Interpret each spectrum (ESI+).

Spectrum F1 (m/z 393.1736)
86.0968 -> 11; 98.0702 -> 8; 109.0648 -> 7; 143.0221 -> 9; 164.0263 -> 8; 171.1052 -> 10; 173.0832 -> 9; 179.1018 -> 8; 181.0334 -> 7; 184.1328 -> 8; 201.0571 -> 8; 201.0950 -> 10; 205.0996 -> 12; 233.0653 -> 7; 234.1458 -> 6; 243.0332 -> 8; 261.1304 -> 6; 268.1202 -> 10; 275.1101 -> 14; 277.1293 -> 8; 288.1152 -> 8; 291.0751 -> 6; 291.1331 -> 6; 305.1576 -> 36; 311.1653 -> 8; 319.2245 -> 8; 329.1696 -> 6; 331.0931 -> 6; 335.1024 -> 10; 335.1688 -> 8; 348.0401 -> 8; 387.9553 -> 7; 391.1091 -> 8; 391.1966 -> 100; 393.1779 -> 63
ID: Small ions: 109.0648 C7H9O+, 86.0968 C5H12N+. Retention time: 162 s.

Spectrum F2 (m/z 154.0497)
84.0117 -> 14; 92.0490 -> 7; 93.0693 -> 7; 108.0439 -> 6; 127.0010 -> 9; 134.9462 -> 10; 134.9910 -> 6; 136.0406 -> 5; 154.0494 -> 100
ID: Likely formula C7H7NO3 ([M+H]+, ion C7H8NO3+). Retention time: 93 s.

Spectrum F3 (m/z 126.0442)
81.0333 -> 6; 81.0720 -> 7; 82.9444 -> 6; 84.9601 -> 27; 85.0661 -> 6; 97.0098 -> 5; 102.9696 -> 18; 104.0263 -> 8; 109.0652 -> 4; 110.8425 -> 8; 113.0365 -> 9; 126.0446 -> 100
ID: Unknown. Retention time: 133 s.

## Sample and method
Organism or sample type: Homo sapiens
Mass spectrometer: maXis
Preparation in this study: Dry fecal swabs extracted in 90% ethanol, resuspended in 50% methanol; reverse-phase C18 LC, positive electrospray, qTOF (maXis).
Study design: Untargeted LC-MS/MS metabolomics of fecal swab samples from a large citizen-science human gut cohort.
Run details: material: feces; extract: 90% ethanol, resuspended in 50% methanol; clinical group: unhealthy (not otherwise specified)
Data set: AmericanGut3K dataset
